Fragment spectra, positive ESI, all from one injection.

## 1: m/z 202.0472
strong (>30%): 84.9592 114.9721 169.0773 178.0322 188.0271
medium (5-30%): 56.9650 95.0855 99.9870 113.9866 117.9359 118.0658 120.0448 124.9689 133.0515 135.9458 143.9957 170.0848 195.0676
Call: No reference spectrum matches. No formula scored well. Small ions: 118.0658 C8H8N+. Retention time: 18.2 min.

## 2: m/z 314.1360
strong (>30%): 202.0481 [C9H9NNaO3+]
medium (5-30%): 203.0515 219.0915 223.1233
weak (<5%): 84.9595 95.0863 120.0449 [C7H6NO+] 183.0687 190.0323 192.0322 201.0796 208.0060 229.9936 237.1393 251.1193 275.1182 276.1208 307.0539
Call: Ion formula probably C16H21NNaO4+. Estimated probability 0.63. Retention time: 18.2 min.

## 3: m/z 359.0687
strong (>30%): 120.0445 [C7H6NO+] 204.0122 [C10H6NO2S+] 222.0225 [C10H8NO3S+] 323.0488 [C17H11N2O3S+ (2 H2O lost)]
medium (5-30%): 176.0169 [C9H6NOS+] 194.0282 [C9H8NO2S+] 208.0436 [C10H10NO2S+] 223.0259 224.0952 253.1339 293.0483 [C14H13O5S+ (C3H2N2 lost)] 295.0446 295.0645 307.0547 311.0601 321.0433 324.0532
weak (<5%): 205.0152
Call: Ion C17H15N2O5S+, likely [M+H]+ of C17H14N2O5S; structure open. Class: Benzene and substituted derivatives. Estimated probability 0.78. Retention time: 18.4 min.

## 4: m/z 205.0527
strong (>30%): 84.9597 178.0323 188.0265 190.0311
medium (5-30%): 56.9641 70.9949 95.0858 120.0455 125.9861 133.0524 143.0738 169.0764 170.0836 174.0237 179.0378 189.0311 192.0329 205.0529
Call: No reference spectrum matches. No formula scored well. Neutral losses: NH3 to 188.0265, HCl to 169.0764. Small ions: 95.0858 C7H11+. Retention time: 18.3 min.

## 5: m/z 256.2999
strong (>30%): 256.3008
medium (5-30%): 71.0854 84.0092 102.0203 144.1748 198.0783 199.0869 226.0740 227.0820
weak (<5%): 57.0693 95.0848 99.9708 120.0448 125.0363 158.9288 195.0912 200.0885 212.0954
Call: Ion formula probably C17H38N+. Retention time: 18.1 min.

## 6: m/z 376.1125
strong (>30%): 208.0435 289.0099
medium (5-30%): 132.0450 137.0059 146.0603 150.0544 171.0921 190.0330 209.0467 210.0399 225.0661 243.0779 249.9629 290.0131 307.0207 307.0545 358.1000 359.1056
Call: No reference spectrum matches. Candidate ion formulas, none certain: C15H20F2N3O4S+ 0.46. Small ions: 171.0921 C11H11N2+. Retention time: 18.5 min.

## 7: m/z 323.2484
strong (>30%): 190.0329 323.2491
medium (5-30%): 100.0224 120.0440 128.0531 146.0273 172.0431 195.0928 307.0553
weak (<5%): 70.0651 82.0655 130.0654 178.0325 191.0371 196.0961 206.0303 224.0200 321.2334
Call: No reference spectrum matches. No formula scored well. Small ions: 130.0654 C9H8N+, 82.0655 C5H8N+, 70.0651 C4H8N+. Retention time: 18.3 min.

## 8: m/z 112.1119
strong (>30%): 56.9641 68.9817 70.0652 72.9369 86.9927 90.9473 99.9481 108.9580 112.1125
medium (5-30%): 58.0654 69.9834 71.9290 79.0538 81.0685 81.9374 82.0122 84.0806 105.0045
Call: Ion C7H14N+, likely [M+H]+ of C7H13N; structure open. Much of the strong signal is not assigned to this ion. Retention time: 18.6 min.

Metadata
Organism or sample type: Pseudomonas protegens
Acquired on: maXis
Preparation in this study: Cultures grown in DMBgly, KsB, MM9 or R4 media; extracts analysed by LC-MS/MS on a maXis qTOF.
Run details: strain: Pf5; medium: DMBgly
Study: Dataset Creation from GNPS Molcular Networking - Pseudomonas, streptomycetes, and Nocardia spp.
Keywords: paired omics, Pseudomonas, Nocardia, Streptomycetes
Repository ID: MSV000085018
